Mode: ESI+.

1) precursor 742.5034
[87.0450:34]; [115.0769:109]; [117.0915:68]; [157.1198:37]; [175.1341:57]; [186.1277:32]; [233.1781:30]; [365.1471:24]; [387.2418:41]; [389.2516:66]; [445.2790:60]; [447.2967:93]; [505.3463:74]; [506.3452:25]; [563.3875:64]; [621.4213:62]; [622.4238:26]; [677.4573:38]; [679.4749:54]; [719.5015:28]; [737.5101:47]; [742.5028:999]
By mass alone: 87.0450 C4H7O2+. Candidate ion formulas, none certain: C47H68NO6+, score 0.13. Observed at 9.5 min.

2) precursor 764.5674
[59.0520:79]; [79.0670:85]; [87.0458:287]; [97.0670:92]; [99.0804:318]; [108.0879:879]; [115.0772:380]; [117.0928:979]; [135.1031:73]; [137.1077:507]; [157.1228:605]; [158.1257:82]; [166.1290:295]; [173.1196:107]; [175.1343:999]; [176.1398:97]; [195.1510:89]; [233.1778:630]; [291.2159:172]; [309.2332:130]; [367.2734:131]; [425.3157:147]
Best ion formula, uncertain: C44H79NO7P+. A better scan would help confirm this. (p = 0.52). Observed at 9.6 min.
Peak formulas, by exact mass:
- 425.3157: C25H46O3P+
- 175.1343: C9H19O3+
- 157.1228: C9H17O2+
- 135.1031: C6H15O3+
- 117.0928: C6H13O2+
- 115.0772: C6H11O2+
- 99.0804: C6H11O+
- 87.0458: C4H7O2+

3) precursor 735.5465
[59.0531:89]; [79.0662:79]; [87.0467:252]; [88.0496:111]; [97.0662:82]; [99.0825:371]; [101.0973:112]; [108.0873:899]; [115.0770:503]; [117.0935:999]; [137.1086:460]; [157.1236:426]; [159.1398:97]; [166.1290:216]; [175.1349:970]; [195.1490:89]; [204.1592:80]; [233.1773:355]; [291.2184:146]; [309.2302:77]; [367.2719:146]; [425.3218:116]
Best ion formula, uncertain: C42H76N2O6P+. A better scan would help confirm this. (p = 0.80). Observed at 9.4 min.
Peak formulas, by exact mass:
- 204.1592: C10H22NO3+
- 159.1398: C9H19O2+
- 157.1236: C9H17O2+
- 115.0770: C6H11O2+
- 101.0973: C6H13O+
- 99.0825: C6H11O+
- 97.0662: C6H9O+

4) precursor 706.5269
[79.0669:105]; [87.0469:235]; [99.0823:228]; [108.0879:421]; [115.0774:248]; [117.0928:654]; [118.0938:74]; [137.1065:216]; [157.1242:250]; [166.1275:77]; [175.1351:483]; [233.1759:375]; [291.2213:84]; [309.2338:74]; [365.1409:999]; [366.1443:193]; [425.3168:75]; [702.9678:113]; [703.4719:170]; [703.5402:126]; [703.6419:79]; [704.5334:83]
Best ion formula, uncertain: C41H73NO6P+. Another ion of the same compound would help confirm this. Observed at 9.2 min.

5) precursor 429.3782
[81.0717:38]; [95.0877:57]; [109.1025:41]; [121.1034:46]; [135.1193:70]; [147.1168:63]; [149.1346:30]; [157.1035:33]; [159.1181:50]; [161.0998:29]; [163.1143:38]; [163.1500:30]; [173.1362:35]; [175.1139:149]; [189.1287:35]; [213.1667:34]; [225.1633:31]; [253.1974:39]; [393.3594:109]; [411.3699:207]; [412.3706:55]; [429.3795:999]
Precursor loses H2O to 411.3699, 2 H2O to 393.3594. By mass alone: 163.1500 C12H19+, 149.1346 C11H17+, 109.1025 C8H13+, 81.0717 C6H9+. Observed at 9.4 min.

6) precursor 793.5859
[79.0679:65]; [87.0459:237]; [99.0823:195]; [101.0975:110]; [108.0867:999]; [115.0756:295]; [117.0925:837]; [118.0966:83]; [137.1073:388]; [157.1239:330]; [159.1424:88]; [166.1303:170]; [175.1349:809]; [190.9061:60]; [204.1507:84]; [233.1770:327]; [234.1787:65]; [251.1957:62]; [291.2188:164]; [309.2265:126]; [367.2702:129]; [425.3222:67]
By mass alone: 99.0823 C6H11O+, 87.0459 C4H7O2+. Observed at 9.8 min.

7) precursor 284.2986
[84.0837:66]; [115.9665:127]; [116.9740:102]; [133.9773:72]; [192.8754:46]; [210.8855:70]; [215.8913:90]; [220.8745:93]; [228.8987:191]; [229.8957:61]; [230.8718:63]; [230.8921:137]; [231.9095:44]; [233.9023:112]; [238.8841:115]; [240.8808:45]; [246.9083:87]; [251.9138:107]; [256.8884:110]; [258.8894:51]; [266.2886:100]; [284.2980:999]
Likely inorganic or metal-containing ion. (p = 0.80). Observed at 9.3 min.

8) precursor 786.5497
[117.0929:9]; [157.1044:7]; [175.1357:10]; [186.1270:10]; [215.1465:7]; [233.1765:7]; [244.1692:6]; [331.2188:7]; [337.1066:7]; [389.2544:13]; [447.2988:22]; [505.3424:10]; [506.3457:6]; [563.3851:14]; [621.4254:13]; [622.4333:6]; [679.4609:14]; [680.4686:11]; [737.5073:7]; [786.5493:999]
A weak lead: PC O-36:6, C44H78NO7P, [M+Na]+. Another ion of the same compound would help confirm this. (p = 0.63). Observed at 9.6 min.
Peak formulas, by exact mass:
- 786.5493: C44H78NNaO7P+ precursor
- 622.4333: C37H62NNaO3P+
- 233.1765: C12H25O4+
- 117.0929: C6H13O2+

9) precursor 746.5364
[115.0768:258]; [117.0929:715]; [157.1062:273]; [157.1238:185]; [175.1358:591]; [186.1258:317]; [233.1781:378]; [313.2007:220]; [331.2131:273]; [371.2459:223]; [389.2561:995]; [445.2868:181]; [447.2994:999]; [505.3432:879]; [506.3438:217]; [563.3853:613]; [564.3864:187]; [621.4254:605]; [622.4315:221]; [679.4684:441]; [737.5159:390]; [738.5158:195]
By mass alone: 117.0929 C6H13O2+. Observed at 9.4 min.

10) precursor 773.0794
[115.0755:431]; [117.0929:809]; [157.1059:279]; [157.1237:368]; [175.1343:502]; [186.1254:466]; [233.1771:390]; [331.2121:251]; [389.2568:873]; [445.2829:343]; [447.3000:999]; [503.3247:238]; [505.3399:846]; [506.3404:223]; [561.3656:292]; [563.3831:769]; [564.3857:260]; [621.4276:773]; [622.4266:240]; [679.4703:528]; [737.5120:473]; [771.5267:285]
By mass alone: 117.0929 C6H13O2+. Observed at 9.6 min.

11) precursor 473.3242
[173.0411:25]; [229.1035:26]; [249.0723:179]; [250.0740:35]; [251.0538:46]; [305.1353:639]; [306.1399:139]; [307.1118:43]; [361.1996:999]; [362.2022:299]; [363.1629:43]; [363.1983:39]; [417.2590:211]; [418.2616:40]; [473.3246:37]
Ion C29H46O3P+, likely [M+H]+ of C29H45O3P; structure open. Some main peaks are unassigned, so the spectrum may be mixed. Observed at 9.3 min.

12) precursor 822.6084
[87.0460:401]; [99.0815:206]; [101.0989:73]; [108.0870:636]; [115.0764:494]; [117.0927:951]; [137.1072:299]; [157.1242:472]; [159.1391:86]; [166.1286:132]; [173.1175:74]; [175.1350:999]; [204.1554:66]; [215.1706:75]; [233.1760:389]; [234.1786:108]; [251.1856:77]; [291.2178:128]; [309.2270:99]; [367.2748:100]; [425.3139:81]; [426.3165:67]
By mass alone: 157.1242 C9H17O2+, 87.0460 C4H7O2+. Observed at 10.0 min.

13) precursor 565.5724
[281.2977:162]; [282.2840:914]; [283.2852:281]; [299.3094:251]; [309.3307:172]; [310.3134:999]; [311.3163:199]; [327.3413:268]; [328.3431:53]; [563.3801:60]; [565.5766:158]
Tentatively N-[2-(hexadecanoylamino)ethyl]octadecanamide, CCCCCCCCCCCCCCCCCC(=O)NCCNC(=O)CCCCCCCCCCCCCCC or a related isomer (C36H72N2O2, [M+H]+). A better scan would help confirm this. (p = 0.68). Observed at 9.7 min.
Structure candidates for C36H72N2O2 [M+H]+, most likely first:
- 0.68 N-[2-(hexadecanoylamino)ethyl]octadecanamide, CCCCCCCCCCCCCCCCCC(=O)NCCNC(=O)CCCCCCCCCCCCCCC
- 0.32 not listed
Peak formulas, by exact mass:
- 327.3413: C20H43N2O+
- 310.3134: C20H40NO+
- 309.3307: C20H41N2+
- 299.3094: C18H39N2O+
- 281.2977: C18H37N2+

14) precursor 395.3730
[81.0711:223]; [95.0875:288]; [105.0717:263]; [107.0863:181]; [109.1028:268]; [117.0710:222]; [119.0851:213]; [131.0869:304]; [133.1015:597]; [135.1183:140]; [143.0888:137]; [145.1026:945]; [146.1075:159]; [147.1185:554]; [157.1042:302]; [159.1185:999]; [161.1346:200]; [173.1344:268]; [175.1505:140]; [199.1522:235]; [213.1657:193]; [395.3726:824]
By mass alone: 135.1183 C10H15+, 109.1028 C8H13+, 107.0863 C8H11+, 95.0875 C7H11+, 81.0711 C6H9+. Observed at 9.2 min.

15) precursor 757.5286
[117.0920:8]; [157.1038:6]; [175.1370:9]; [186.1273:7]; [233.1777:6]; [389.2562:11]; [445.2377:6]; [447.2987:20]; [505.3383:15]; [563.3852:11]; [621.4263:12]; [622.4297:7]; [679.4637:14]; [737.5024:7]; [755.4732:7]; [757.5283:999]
Best ion formula, uncertain: C42H75N2NaO6P+. Another ion of the same compound would help confirm this. (p = 0.87). Observed at 9.4 min.
Peak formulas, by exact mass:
- 757.5283: C42H75N2NaO6P+ precursor
- 117.0920: C6H13O2+

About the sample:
Organism or sample type: Homo sapiens
Instrument: maXis
Preparation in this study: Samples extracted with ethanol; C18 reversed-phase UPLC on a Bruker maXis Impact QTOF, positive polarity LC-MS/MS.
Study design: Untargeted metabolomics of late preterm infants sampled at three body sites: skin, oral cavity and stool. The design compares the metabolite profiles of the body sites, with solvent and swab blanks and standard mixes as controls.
Clinical group: healthy late preterm infant
Method: C18 RP-UPLC maXis Impact positive mode
Material: skin swab
